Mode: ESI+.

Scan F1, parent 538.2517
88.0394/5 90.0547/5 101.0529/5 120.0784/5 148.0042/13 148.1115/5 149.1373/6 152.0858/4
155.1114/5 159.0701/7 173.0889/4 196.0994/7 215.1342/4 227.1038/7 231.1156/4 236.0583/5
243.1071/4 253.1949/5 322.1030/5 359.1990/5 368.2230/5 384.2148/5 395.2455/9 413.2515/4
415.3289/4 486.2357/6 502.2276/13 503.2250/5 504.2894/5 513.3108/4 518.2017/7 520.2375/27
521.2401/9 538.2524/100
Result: Neutral losses: 2 H2O to 502.2276. Small ions: 148.1115 C10H14N+, 90.0547 C3H8NO2+, 88.0394 C3H6NO2+. RT = 5.0 min

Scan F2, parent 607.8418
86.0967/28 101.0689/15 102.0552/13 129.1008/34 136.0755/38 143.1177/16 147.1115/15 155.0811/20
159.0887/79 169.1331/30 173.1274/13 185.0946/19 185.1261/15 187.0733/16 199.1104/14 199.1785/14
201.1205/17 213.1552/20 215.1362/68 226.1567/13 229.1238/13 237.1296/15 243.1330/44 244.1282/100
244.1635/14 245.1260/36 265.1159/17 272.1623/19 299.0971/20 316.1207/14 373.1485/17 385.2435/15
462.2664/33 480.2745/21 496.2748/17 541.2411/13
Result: Small ions: 147.1115 C6H15N2O2+, 102.0552 C4H8NO2+, 86.0967 C5H12N+. RT = 4.3 min

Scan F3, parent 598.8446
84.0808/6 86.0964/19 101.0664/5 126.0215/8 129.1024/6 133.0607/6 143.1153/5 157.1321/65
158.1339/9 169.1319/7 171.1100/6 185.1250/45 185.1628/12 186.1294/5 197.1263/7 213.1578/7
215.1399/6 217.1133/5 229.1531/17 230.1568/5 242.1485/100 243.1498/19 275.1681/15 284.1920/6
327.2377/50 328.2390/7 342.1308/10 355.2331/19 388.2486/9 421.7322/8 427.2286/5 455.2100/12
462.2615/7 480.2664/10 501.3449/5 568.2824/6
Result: Small ions: 86.0964 C5H12N+, 84.0808 C5H10N+. RT = 4.2 min

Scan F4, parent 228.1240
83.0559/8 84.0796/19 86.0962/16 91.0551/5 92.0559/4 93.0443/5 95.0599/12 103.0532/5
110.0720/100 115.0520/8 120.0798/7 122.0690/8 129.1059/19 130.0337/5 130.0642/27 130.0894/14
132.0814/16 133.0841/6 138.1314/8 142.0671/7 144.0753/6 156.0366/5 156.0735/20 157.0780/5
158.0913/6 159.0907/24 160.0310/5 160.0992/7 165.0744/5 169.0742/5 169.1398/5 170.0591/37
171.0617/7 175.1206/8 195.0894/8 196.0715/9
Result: Candidate ion formulas, none certain: C12H14N5+, score 0.66. Top candidate: [M+H]+ of C12H13N5. Assuming C12H14N5+: main product ions: 159.0907 C10H11N2+, 132.0814 C9H10N+, 130.0642 C9H8N+, 120.0798 C8H10N+, 110.0720 C5H8N3+, 103.0532 C8H7+, 95.0599 C5H7N2+, 93.0443 C5H5N2+, 91.0551 C7H7+, 84.0796 C5H10N+. RT = 3.6 min

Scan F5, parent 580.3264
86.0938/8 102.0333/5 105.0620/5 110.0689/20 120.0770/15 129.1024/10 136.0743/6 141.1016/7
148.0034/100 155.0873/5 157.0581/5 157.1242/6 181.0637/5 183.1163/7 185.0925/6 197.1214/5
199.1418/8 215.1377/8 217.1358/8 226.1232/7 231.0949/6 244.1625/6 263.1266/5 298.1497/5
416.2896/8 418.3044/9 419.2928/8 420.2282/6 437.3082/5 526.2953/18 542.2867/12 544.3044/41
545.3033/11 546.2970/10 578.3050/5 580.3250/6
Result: Ion C29H51NNaO7S+, likely [M+Na]+ of C29H51NO7S; structure open. RT = 4.9 min.
Ranked candidates for C29H51NO7S [M+Na]+: CC(CCCC(C)C1CCC2C3C(O)CC4CC(O)CC(O)C4(C)C3CCC12C)C(=O)NCCS(=O)(=O)O (0.07); CC(CCCC(C)C1CCC2C3C(O)CC4CC(O)CCC4(C)C3CC(O)C12C)C(=O)NCCS(=O)(=O)O (0.05); not listed (0.88)
Fragment ions: 102.0333 C7H4N+; 120.0770 C6H11NNa+; 136.0743 C8H10NO+; 155.0873 C7H16NaS+; 181.0637 C13H9O+; 185.0925 C11H14NaO+; 580.3250 C29H51NNaO7S+ (precursor)

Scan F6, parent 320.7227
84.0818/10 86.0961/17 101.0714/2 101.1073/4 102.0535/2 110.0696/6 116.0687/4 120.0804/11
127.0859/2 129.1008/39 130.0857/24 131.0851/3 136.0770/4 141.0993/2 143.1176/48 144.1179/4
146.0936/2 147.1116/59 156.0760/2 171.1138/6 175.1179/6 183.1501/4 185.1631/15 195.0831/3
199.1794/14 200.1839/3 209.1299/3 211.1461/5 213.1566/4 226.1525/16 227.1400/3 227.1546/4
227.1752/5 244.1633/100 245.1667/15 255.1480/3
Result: Small ions: 120.0804 C8H10N+, 86.0961 C5H12N+, 84.0818 C5H10N+. RT = 3.2 min

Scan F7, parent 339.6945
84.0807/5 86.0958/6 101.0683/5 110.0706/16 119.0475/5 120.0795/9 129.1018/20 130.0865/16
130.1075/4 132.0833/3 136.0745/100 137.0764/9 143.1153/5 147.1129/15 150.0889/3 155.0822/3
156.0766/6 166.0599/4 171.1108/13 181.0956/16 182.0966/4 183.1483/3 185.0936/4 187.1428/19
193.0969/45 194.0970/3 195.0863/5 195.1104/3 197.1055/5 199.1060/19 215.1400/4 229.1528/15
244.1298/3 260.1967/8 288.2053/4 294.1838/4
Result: Small ions: 130.0865 C6H12NO2+, 86.0958 C5H12N+, 84.0807 C5H10N+. RT = 3.6 min

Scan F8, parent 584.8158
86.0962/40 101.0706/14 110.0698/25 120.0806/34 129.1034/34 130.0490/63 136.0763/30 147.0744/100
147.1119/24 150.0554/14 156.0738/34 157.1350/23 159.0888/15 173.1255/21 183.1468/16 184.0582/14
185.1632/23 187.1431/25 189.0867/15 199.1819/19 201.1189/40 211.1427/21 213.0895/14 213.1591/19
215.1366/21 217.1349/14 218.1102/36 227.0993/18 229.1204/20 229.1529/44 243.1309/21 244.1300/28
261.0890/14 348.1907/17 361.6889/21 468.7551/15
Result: Small ions: 147.1119 C6H15N2O2+, 136.0763 C8H10NO+, 120.0806 C8H10N+, 101.0706 C4H9N2O+, 86.0962 C5H12N+. RT = 4.3 min

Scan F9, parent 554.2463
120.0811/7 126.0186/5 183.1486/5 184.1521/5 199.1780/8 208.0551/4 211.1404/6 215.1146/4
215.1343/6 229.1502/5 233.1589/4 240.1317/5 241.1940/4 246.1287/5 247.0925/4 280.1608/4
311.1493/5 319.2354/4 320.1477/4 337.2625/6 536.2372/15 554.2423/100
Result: Neutral losses: H2O to 536.2372. Small ions: 126.0186 C5H4NO3+, 120.0811 C8H10N+. RT = 4.5 min

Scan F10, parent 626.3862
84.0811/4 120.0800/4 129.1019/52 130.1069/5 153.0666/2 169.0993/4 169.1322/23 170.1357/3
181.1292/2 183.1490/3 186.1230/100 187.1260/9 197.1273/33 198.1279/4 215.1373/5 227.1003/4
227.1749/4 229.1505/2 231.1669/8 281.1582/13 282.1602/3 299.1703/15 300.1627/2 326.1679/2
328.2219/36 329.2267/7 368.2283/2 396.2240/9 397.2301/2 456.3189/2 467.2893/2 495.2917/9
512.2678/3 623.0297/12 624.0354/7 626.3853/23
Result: Ion C29H52N7O8+, likely [M+H]+ of C29H51N7O8; structure open. RT = 3.3 min.
Fragment ions: 129.1019 C6H13N2O+; 169.1322 C9H17N2O+; 186.1230 C8H16N3O2+; 197.1273 C10H17N2O2+; 396.2240 C18H30N5O5+; 626.3853 C29H52N7O8+ (precursor)

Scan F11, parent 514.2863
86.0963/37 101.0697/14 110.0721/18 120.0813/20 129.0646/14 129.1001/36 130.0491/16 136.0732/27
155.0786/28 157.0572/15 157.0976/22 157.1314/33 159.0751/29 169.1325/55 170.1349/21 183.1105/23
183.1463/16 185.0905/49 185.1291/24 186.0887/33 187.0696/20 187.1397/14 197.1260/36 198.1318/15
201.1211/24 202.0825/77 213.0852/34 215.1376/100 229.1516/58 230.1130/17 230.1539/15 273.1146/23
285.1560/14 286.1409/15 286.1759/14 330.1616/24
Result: Small ions: 120.0813 C8H10N+, 101.0697 C4H9N2O+, 86.0963 C5H12N+. RT = 3.3 min

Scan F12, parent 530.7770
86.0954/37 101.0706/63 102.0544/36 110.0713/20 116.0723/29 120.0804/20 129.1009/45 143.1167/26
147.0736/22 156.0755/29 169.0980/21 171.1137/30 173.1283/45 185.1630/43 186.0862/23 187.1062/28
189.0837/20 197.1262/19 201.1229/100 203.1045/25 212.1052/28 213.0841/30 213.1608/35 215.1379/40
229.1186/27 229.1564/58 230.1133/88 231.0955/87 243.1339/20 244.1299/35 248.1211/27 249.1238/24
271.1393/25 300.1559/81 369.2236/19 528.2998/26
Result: Small ions: 120.0804 C8H10N+, 102.0544 C4H8NO2+, 101.0706 C4H9N2O+, 86.0954 C5H12N+. RT = 3.7 min

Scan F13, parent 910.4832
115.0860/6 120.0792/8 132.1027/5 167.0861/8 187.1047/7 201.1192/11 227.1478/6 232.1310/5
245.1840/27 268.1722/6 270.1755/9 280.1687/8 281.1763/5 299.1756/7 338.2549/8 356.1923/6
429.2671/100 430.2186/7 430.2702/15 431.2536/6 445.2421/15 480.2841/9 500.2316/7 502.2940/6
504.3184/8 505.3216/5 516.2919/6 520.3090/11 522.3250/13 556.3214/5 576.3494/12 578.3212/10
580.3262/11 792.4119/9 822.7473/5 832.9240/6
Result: Small ions: 132.1027 C6H14NO2+, 115.0860 C5H11N2O+. RT = 4.9 min

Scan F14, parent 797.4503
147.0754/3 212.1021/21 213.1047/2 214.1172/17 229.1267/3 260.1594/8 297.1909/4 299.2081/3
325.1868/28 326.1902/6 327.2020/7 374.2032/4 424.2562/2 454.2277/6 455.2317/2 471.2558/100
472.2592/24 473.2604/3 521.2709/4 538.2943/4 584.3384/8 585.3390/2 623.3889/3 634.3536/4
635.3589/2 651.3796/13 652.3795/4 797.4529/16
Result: Ion C35H61N10O11+, likely [M+H]+ of C35H60N10O11; structure open. RT = 3.8 min.
Fragment ions: 212.1021 C9H14N3O3+; 214.1172 C9H16N3O3+; 797.4529 C35H61N10O11+ (precursor)

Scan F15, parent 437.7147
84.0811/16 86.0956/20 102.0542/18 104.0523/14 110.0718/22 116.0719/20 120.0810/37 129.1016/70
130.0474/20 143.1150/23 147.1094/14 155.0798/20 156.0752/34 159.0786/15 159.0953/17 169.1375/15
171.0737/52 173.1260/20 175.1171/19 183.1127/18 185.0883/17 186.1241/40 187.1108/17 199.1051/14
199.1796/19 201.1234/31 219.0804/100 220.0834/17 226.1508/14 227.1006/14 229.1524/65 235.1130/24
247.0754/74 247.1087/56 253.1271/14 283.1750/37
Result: Small ions: 120.0810 C8H10N+, 102.0542 C4H8NO2+, 86.0956 C5H12N+, 84.0811 C5H10N+. RT = 3.7 min

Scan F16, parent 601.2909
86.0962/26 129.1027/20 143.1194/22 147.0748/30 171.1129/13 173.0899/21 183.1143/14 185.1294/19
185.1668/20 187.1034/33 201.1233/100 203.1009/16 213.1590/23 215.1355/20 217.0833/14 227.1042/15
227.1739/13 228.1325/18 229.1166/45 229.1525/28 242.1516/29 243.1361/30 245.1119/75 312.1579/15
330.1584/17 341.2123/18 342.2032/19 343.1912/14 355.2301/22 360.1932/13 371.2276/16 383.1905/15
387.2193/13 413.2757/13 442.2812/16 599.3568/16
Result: Small ions: 147.0748 C5H11N2O3+, 129.1027 C6H13N2O+, 86.0962 C5H12N+. RT = 3.6 min

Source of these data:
Organism: Mus musculus
Instrument: maXis
Study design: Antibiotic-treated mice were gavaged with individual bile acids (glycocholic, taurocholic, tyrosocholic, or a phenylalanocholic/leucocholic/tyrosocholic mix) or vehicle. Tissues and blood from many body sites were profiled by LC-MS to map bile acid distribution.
Sample: treatment: gavage of phenylalanocholic, leucocholic and tyrosocholic acid mix; health: healthy; background: antibiotic treated (ampicillin, vancomycin, neomycin, metronidazole); method: C18 reverse phase, ESI positive, maXis Impact HD; extract: methanol-water (7:3); material: duodenum
Data set: Antibiotic Mice All Tissue
Accession: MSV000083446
